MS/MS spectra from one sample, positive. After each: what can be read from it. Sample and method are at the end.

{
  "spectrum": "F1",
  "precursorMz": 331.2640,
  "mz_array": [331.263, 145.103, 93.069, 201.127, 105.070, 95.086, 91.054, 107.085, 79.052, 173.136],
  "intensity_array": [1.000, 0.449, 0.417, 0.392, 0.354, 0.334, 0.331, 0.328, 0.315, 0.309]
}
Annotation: Ion formula C22H35O2+; adduct and structure open. Retention time: 7.1 min.

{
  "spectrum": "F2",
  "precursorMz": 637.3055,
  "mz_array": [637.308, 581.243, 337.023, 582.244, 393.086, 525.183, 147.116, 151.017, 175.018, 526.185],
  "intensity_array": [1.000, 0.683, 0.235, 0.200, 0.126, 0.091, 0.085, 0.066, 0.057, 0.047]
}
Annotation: Ion formula probably C33H51O8P2+. Confidence 0.58. Retention time: 7.1 min.
Annotated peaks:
  637.308 = precursor
  581.243 = C29H43O8P2+
  525.183 = C25H35O8P2+
  393.086 = C15H23O8P2+
  337.023 = C11H15O8P2+
  147.116 = C11H15+
Ranked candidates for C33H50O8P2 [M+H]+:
  CC(C)(C)c1ccc(OP2(=O)OCC3(CO2)COP(=O)(Oc2ccc(C(C)(C)C)cc2C(C)(C)C)OC3)c(C(C)(C)C)c1, p=47%
  other, p=53%

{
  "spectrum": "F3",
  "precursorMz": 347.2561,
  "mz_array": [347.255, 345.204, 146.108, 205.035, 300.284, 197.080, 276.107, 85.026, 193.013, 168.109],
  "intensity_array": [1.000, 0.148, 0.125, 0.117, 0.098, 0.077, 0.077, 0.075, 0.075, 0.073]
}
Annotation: Ion formula probably C20H36NaO3+. Another ion of the same compound would help confirm this. Retention time: 7.1 min.

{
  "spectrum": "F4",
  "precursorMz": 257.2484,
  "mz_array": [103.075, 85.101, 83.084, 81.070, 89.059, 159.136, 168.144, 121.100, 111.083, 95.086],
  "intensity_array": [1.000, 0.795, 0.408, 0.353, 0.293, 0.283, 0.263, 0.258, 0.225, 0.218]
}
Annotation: Small ions: 85.101 C6H13+. No formula scored well. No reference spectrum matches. Retention time: 7.1 min.

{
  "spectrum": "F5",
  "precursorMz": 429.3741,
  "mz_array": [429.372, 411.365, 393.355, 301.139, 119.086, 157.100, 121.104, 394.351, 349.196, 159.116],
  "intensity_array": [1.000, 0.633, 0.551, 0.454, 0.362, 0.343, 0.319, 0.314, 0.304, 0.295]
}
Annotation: Ion formula probably C29H49O2+. Much of the strong signal is not assigned to this ion. Retention time: 7.1 min.

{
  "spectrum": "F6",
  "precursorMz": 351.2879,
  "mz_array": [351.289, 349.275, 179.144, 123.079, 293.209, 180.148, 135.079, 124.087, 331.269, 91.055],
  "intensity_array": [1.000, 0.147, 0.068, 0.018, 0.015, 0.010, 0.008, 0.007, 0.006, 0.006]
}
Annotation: Ion formula C20H40NaO3+; adduct and structure open. Another ion of the same compound would help confirm this. Retention time: 7.2 min.

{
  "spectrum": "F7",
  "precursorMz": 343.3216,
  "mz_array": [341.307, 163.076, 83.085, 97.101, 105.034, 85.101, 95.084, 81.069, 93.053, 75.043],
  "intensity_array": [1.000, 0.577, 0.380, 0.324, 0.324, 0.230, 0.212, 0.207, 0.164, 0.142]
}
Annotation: Ion formula C21H43O3+; adduct and structure open. Retention time: 7.3 min.

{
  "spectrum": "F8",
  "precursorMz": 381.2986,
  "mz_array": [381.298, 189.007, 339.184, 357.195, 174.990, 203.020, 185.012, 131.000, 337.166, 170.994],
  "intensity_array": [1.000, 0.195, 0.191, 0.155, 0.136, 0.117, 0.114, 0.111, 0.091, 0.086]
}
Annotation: Ion formula C21H42NaO4+; adduct and structure open. Another ion of the same compound would help confirm this. Much of the strong signal is not assigned to this ion. Retention time: 7.3 min.

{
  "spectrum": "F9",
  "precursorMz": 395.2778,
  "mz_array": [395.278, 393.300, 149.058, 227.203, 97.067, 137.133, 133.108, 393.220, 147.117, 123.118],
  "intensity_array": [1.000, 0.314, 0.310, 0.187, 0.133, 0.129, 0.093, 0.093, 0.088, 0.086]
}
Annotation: Ion formula probably C21H40NaO5+. Another ion of the same compound would help confirm this. Retention time: 7.4 min.

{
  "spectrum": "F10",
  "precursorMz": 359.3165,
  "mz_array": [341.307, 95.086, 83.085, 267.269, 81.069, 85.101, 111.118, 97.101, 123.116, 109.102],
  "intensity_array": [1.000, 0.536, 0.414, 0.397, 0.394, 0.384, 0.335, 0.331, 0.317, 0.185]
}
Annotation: Likely the lipid MG 18:0 (C21H42O4, [M+H]+). Confidence 0.78. Retention time: 7.4 min.
Annotated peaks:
  341.307 = C21H41O3+
  267.269 = C18H35O+
  123.116 = C9H15+
  111.118 = C8H15+
  109.102 = C8H13+
  97.101 = C7H13+
  95.086 = C7H11+
  85.101 = C6H13+
  83.085 = C6H11+

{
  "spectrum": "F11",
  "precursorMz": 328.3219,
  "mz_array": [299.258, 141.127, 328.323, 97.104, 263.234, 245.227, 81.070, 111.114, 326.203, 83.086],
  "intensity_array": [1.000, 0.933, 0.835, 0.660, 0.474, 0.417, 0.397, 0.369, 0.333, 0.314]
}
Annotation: Ion formula probably C20H42NO2+. Much of the strong signal is not assigned to this ion. Retention time: 7.4 min.

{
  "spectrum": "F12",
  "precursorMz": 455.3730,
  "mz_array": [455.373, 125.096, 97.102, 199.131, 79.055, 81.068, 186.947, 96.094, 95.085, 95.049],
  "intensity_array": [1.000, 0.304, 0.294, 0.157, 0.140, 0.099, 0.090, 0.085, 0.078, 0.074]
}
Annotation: Small ions: 97.102 C7H13+, 95.049 C6H7O+, 79.055 C6H7+. No formula scored well. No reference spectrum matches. Retention time: 7.5 min.

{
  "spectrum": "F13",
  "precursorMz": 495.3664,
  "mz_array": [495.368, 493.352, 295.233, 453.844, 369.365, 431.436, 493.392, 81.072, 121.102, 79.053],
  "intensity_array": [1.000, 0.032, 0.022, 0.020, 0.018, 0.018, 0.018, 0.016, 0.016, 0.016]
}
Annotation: Ion formula C27H52NaO6+; adduct and structure open. Another ion of the same compound would help confirm this. Retention time: 7.5 min.

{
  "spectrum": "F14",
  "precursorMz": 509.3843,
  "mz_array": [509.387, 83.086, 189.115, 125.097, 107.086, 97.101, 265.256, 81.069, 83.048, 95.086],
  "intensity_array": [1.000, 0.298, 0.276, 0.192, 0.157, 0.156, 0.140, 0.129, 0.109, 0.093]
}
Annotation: Ion formula probably C30H53O6+. Retention time: 7.5 min.

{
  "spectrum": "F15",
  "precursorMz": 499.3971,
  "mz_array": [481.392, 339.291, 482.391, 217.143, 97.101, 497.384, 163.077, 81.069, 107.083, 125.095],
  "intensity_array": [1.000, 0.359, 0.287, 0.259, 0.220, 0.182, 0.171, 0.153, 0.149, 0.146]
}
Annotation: Small ions: 81.069 C6H9+. No formula scored well. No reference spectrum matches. Retention time: 7.6 min.

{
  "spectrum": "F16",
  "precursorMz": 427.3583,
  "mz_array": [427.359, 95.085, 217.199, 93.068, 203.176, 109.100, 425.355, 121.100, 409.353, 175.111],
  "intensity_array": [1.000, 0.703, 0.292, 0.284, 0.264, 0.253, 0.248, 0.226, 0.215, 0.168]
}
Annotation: Ion formula C29H47O2+; adduct and structure open. Much of the strong signal is not assigned to this ion. Retention time: 7.6 min.

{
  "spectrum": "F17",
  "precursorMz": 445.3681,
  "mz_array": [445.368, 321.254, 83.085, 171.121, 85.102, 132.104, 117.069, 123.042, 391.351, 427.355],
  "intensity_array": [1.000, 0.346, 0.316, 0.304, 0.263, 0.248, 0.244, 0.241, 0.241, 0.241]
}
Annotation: Ion formula probably C29H49O3+. This scan alone may not settle the call. Much of the strong signal is not assigned to this ion. Retention time: 7.6 min.

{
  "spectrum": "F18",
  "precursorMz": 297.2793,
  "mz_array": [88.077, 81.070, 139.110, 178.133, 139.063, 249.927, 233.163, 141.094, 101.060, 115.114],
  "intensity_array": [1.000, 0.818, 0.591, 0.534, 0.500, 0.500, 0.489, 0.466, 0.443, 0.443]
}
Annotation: Ion formula probably C19H37O2+. Much of the strong signal is not assigned to this ion. Retention time: 7.7 min.

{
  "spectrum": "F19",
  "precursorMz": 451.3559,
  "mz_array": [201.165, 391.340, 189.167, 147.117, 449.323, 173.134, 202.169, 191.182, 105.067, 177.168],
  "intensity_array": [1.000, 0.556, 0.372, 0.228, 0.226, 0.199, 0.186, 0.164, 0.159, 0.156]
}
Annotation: Ion formula C31H47O2+; adduct and structure open. This scan alone may not settle the call. Retention time: 7.7 min.

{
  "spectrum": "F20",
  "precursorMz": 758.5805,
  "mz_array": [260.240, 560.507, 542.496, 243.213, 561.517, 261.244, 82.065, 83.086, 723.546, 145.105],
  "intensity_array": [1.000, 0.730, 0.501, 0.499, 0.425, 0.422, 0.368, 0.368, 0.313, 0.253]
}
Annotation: Small ions: 83.086 C6H11+, 82.065 C5H8N+. No formula scored well. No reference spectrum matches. Retention time: 7.7 min.

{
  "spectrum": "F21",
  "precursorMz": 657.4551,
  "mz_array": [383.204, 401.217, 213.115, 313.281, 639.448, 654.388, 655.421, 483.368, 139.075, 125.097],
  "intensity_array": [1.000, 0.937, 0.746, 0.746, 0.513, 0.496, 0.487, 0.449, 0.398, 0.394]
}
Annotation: Small ions: 125.097 C8H13O+. No formula scored well. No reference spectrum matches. Retention time: 7.8 min.

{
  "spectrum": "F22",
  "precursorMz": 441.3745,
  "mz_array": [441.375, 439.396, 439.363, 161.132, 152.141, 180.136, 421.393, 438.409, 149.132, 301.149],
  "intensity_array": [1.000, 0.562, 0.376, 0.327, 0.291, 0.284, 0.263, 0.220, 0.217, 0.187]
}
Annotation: Ion formula probably C30H49O2+. Much of the strong signal is not assigned to this ion. Retention time: 7.8 min.

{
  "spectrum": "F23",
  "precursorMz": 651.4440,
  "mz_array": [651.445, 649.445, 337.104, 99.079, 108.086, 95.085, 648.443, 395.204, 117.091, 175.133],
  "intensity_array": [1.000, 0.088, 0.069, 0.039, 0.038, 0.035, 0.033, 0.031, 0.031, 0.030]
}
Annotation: Small ions: 95.085 C7H11+. No formula scored well. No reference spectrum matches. Retention time: 7.8 min.

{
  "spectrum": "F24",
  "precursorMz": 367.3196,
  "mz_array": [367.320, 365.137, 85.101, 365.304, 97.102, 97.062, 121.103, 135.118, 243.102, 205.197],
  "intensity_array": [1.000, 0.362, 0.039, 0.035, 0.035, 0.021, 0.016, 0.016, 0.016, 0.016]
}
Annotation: Ion formula C21H44NaO3+; adduct and structure open. Another ion of the same compound would help confirm this. Retention time: 7.8 min.

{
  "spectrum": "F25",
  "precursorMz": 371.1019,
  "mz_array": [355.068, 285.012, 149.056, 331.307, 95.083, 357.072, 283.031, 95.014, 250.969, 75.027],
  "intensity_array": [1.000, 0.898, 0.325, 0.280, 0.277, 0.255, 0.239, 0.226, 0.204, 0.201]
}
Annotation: No formula scored well. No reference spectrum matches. Retention time: 7.9 min.

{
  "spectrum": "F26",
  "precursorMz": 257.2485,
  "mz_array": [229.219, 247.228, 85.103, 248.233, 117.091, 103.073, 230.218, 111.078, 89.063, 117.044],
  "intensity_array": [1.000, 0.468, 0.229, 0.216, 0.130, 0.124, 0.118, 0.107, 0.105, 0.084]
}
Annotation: Ion formula C16H33O2+; adduct and structure open. Much of the strong signal is not assigned to this ion. Retention time: 7.9 min.

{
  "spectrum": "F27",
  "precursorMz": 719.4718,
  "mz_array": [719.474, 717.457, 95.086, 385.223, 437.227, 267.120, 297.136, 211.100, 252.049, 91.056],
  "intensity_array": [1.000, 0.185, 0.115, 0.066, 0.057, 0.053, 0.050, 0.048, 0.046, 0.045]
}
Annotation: Small ions: 95.086 C7H11+. No formula scored well. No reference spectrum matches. Retention time: 7.9 min.

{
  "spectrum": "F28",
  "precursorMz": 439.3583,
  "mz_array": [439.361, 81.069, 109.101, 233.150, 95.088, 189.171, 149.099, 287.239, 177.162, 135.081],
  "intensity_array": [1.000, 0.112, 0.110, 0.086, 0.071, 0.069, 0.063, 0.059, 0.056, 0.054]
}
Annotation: Small ions: 135.081 C9H11O+, 109.101 C8H13+. No formula scored well. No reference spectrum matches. Retention time: 8.0 min.

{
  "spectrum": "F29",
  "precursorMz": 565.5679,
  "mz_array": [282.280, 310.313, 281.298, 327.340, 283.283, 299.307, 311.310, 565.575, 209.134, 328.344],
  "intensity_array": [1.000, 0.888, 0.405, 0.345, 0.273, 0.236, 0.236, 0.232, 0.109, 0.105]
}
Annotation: Ion formula C36H73N2O2+; adduct and structure open. This scan alone may not settle the call. Retention time: 8.0 min.

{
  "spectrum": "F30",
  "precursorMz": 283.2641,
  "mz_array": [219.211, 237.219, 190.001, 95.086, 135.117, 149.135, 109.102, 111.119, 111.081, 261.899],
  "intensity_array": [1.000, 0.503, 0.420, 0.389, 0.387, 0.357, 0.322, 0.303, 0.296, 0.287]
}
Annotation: Ion formula C18H35O2+; adduct and structure open. Much of the strong signal is not assigned to this ion. Retention time: 8.1 min.

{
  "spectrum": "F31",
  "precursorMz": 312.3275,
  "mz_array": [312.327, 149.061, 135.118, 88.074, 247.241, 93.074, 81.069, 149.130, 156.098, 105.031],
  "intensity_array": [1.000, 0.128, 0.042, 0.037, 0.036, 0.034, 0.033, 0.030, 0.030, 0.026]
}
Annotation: No formula scored well. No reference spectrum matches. Retention time: 8.1 min.

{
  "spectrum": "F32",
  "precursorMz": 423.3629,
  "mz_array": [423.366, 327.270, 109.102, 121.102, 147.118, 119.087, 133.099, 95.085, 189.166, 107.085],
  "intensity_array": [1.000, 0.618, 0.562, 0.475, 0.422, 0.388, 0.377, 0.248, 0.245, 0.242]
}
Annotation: Ranked ion formulas (unconfirmed): C30H47O+ 0.66. Under C30H47O+: fragments: 327.270 C23H35O+, 147.118 C11H15+, 121.102 C9H13+, 109.102 C8H13+, 107.085 C8H11+, 95.085 C7H11+. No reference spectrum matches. Retention time: 8.1 min.

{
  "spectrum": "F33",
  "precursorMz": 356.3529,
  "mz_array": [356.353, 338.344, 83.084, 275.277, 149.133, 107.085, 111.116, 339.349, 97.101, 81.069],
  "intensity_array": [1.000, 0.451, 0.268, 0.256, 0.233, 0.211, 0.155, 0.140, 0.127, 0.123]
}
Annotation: Ion formula probably C22H46NO2+. Retention time: 8.1 min.

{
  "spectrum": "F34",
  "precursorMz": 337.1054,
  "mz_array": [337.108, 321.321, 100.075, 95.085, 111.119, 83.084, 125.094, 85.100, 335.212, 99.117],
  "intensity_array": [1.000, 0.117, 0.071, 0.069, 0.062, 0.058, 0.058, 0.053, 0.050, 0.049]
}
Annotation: Small ions: 99.117 C7H15+. No formula scored well. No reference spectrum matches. Retention time: 8.1 min.

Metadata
Sample origin: Homo sapiens
Mass spectrometer: maXis
Study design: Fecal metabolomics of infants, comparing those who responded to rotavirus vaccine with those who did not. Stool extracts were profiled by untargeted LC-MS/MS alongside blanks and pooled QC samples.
Extract: 90% ethanol
Treatment: antibiotic use: <1 month
Material: stool
Clinical group: rotavirus vaccine non-responder
Cesarean delivery: No
Data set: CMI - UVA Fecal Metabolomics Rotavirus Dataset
Tags: CMI, GNPS, Fecal, Metabolomics
